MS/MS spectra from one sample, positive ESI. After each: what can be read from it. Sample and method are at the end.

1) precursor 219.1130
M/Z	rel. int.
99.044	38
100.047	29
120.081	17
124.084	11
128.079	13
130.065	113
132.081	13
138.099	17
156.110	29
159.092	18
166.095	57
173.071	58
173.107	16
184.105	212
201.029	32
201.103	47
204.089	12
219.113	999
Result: C12H15N2O2+; most likely C12H14N2O2 as [M+H]+. No structure assigned. RT = 3.1 min

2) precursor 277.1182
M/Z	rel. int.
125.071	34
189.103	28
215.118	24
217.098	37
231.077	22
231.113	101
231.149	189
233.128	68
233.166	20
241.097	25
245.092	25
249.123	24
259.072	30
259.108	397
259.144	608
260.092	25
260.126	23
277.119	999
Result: Composition C14H17N2O4+; not identified further. RT = 3.2 min

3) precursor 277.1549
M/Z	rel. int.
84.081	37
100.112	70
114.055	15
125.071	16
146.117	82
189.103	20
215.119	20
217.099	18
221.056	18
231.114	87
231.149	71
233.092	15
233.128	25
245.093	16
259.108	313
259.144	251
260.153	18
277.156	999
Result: Composition C15H21N2O3+; not identified further. This scan alone may not settle the call. RT = 3.2 min.
Peak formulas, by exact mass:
  277.156: C15H21N2O3+ (precursor)
  259.144: C15H19N2O2+
  233.128: C13H17N2O2+
  233.092: C12H13N2O3+
  231.149: C14H19N2O+
  146.117: C7H16NO2+
  125.071: C6H9N2O+
  114.055: C5H8NO2+
  100.112: C6H14N+
  84.081: C5H10N+

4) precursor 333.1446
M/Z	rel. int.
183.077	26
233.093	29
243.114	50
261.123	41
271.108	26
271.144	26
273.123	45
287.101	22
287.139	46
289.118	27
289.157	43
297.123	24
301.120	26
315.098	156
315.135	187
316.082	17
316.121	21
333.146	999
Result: C17H21N2O5+; most likely C17H20N2O5 as [M+H]+. No structure assigned. This scan alone may not settle the call. RT = 3.3 min.
Peak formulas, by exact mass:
  333.146: C17H21N2O5+ (precursor)
  315.135: C17H19N2O4+
  297.123: C17H17N2O3+
  289.118: C15H17N2O4+
  287.139: C16H19N2O3+
  273.123: C15H17N2O3+
  271.144: C16H19N2O2+
  271.108: C15H15N2O3+
  261.123: C14H17N2O3+
  243.114: C14H15N2O2+
  233.093: C12H13N2O3+
  183.077: C8H11N2O3+

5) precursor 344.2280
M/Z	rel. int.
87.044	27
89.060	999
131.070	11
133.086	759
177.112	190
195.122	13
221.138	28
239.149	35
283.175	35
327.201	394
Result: Likely heptaethylene glycol, OCCOCCOCCOCCOCCOCCOCCO (C14H30O8, [M+NH4]+). Likely class: Organooxygen compounds. RT = 3.3 min.
Peak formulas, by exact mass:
  327.201: C14H31O8+
  177.112: C8H17O4+ from *CCOCCOCCOCCO
  133.086: C6H13O3+ from *CCOCCOCCO
  89.060: C4H9O2+ from *CCOCCO
Possible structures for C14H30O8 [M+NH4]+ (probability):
  heptaethylene glycol, OCCOCCOCCOCCOCCOCCOCCO 80%
  not listed 20%

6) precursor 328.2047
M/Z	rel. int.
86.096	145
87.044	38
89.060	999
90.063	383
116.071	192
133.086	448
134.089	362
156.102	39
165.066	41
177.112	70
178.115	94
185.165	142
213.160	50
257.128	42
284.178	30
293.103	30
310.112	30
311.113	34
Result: Small ions: 116.071 C5H10NO2+, 89.060 C4H9O2+, 86.096 C5H12N+. Commonly read as 89.060 (polyethylene glycol unit), though other structures fit. RT = 3.3 min

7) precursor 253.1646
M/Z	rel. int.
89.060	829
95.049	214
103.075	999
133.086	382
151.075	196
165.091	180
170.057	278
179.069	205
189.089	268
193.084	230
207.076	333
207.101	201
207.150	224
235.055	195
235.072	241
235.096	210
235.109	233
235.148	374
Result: Small ions: 133.086 C6H13O3+, 103.075 C5H11O2+, 89.060 C4H9O2+. Commonly read as 133.086 (polyethylene glycol unit), 89.060 (polyethylene glycol unit), though other structures fit. Tentative formulas, best first: C11H25O6+ (40% of fragment height). RT = 3.3 min

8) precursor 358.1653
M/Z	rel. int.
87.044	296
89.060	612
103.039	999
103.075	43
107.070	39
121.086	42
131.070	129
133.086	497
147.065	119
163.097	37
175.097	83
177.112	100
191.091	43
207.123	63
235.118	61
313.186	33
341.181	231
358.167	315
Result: Tentative formulas, best first: C20H24NO5+ (84% of fragment height). Assuming C20H24NO5+: peaks explained: 191.091 C8H15O5+, 175.097 C8H15O4+, 147.065 C6H11O4+, 131.070 C6H11O3+, 103.075 C5H11O2+, 103.039 C4H7O3+, 87.044 C4H7O2+. RT = 3.4 min

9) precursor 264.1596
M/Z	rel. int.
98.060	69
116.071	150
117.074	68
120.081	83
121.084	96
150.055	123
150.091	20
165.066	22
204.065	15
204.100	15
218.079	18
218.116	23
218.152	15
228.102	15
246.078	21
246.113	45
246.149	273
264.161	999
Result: Losses from the precursor: H2O to 246.149. Tentative formulas, best first: C15H22NO3+ (55% of fragment height). The first would be C15H21NO3 as [M+H]+. Assuming C15H22NO3+: assigned ions: 246.149 C15H20NO2+, 150.091 C9H12NO+, 150.055 C8H8NO2+, 120.081 C8H10N+, 116.071 C5H10NO2+, 98.060 C5H8NO+. RT = 3.4 min

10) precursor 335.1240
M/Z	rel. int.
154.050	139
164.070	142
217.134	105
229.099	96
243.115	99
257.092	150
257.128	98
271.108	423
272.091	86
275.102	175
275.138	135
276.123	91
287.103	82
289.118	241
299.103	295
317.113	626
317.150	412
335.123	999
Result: C16H19N2O6+; most likely C16H18N2O6 as [M+H]+. No structure assigned. RT = 3.4 min.
Peak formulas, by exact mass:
  335.123: C16H19N2O6+ (precursor)
  317.113: C16H17N2O5+
  299.103: C16H15N2O4+
  289.118: C15H17N2O4+
  287.103: C15H15N2O4+
  276.123: C15H18NO4+
  275.102: C14H15N2O4+
  272.091: C15H14NO4+
  271.108: C15H15N2O3+
  257.128: C15H17N2O2+
  257.092: C14H13N2O3+
  217.134: C13H17N2O+
  164.070: C9H10NO2+
  154.050: C7H8NO3+

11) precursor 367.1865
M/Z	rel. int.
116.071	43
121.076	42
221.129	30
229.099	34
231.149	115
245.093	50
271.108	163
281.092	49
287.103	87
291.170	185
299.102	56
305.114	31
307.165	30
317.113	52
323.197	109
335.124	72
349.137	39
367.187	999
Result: Losses from the precursor: CO2 to 323.197, C2H4O2 to 307.165, C6H10O4 to 221.129. Tentative formulas, best first: C18H27N2O6+ (67% of fragment height). The first would be C18H26N2O6 as [M+H]+. Assuming C18H27N2O6+: assigned ions: 323.197 C17H27N2O4+, 307.165 C16H23N2O4+, 305.114 C15H17N2O5+, 291.170 C16H23N2O3+, 287.103 C15H15N2O4+, 271.108 C15H15N2O3+, 231.149 C14H19N2O+, 221.129 C12H17N2O2+, 121.076 C7H9N2+, 116.071 C5H10NO2+. RT = 3.4 min

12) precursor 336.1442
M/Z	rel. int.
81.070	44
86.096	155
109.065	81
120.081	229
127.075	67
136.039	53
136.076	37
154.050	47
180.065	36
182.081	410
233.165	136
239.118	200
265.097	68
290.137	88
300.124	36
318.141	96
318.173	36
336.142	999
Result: Small ions: 154.050 C7H8NO3+, 136.076 C8H10NO+, 127.075 C7H11O2+, 120.081 C8H10N+, 109.065 C7H9O+, 86.096 C5H12N+, 81.070 C6H9+. Commonly read as 120.081 (phenylalanine immonium), 86.096 (leucine or isoleucine immonium), though other structures fit. RT = 3.5 min

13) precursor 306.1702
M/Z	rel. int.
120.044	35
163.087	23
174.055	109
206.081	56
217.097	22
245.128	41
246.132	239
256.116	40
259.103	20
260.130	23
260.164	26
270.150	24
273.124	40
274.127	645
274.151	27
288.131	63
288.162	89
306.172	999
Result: Composition C17H24NO4+; not identified further. This scan alone may not settle the call. RT = 3.5 min

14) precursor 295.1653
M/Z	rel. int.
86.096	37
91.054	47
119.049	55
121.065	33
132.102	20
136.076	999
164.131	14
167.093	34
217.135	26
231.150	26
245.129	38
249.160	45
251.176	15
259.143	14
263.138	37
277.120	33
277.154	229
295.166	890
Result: Tentatively H-Tyr-Leu-OH, CC(C)CC(NC(=O)C(N)Cc1ccc(O)cc1)C(=O)O or a related isomer (C15H22N2O4, [M+H]+). Likely class: Carboxylic acids and derivatives. RT = 3.5 min.
Peak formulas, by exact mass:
  295.166: C15H23N2O4+ (precursor)
  277.154: C15H21N2O3+
  249.160: C14H21N2O2+
  136.076: C8H10NO+
  119.049: C8H7O+
  91.054: C7H7+

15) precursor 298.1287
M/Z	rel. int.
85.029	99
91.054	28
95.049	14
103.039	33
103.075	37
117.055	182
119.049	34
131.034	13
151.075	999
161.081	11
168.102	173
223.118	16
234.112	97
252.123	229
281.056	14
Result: Tentatively COc1cc(CCNC(CCC(=O)O)C(=O)O)ccc1O or a related isomer (C14H19NO6, [M+H]+). RT = 3.5 min.
Peak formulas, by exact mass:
  252.123: C13H18NO4+
  234.112: C13H16NO3+
  168.102: C9H14NO2+
  151.075: C9H11O2+
  117.055: C5H9O3+
  85.029: C4H5O2+

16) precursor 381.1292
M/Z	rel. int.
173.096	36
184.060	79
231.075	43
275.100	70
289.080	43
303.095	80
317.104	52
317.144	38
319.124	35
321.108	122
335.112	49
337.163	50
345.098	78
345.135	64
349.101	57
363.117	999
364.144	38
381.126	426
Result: Losses from the precursor: C2H4O2 to 321.108. Tentative formulas, best first: C18H22FN2O4S+ (59% of fragment height). RT = 3.5 min

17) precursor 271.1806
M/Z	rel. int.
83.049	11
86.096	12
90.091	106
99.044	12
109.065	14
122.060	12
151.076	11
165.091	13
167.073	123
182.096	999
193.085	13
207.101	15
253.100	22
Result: Likely Doxylamine, CN(C)CCOC(C)(c1ccccc1)c1ccccn1 (C17H22N2O, [M+H]+). Likely class: Benzene and substituted derivatives. RT = 3.5 min.
Peak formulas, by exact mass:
  182.096: C13H12N+ from *C(C)(c1ccccc1)c1ccccn1
  167.073: C12H9N+•
  90.091: C4H12NO+ from *OCCN(C)C
Possible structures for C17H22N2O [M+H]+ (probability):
  Doxylamine, CN(C)CCOC(C)(c1ccccc1)c1ccccn1 87%
  not listed 13%

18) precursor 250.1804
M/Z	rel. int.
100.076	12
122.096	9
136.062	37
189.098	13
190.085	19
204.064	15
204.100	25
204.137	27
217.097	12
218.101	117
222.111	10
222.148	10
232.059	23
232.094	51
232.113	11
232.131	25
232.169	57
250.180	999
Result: Best ion formula, uncertain: C15H24NO2+. RT = 3.6 min

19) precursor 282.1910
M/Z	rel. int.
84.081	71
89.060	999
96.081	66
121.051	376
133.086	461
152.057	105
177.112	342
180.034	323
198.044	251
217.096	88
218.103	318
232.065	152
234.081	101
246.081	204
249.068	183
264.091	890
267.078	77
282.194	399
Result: Best ion formula, uncertain: C12H28NO6+. RT = 3.6 min

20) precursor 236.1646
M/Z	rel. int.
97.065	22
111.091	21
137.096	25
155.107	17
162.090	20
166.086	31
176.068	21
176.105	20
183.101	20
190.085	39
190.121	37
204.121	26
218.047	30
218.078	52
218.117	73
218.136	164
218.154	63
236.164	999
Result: Best ion formula, uncertain: C14H22NO2+. RT = 3.6 min

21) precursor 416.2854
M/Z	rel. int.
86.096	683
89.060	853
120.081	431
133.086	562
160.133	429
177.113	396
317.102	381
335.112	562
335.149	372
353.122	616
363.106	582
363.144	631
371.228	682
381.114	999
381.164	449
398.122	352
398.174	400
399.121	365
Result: Best ion formula, uncertain: C18H42NO9+. RT = 3.6 min

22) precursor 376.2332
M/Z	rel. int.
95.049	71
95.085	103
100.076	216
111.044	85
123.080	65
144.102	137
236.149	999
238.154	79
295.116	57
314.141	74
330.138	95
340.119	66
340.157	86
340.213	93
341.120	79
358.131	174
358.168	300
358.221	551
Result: Losses from the precursor: H2O to 358.221. Small ions: 144.102 C7H14NO2+, 123.080 C8H11O+, 111.044 C6H7O2+, 100.076 C5H10NO+, 95.085 C7H11+, 95.049 C6H7O+. RT = 3.7 min

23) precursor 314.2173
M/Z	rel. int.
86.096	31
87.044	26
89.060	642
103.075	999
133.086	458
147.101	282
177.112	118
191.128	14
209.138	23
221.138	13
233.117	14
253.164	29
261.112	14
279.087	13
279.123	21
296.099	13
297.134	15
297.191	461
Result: Likely hexaethylene glycol monomethyl ether, COCCOCCOCCOCCOCCOCCO (C13H28O7, [M+NH4]+). Likely class: Organooxygen compounds. RT = 3.7 min.
Peak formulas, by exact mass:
  297.191: C13H29O7+
  147.101: C7H15O3+ from *CCOCCOCCOC
  133.086: C6H13O3+
  103.075: C5H11O2+ from *CCOCCOC
  89.060: C4H9O2+
Possible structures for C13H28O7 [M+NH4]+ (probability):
  hexaethylene glycol monomethyl ether, COCCOCCOCCOCCOCCOCCO 80%
  not listed 20%

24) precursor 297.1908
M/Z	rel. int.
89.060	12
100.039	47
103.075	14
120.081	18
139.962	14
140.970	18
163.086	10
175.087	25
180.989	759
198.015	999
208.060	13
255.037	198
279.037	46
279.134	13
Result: Best ion formula, uncertain: C13H29O7+. Much of the strong signal is not assigned to this ion. RT = 3.7 min

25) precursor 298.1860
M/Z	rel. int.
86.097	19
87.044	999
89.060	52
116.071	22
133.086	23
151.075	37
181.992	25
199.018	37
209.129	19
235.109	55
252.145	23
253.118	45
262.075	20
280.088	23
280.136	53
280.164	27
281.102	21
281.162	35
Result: C12H28NO7+; most likely C12H24O7 as [M+NH4]+. No structure assigned. This scan alone may not settle the call. RT = 3.7 min.
Peak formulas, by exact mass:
  89.060: C4H9O2+
  87.044: C4H7O2+

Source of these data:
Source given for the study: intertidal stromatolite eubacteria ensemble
MS platform: Q Exactive
Study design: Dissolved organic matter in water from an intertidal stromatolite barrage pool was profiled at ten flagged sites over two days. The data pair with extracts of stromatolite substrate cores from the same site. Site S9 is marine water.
This injection: method: C18 reverse phase, positive ESI, Q Exactive; setting: stromatolite barrage pool; site: S10; material: pool water (dissolved organic matter)
Dataset: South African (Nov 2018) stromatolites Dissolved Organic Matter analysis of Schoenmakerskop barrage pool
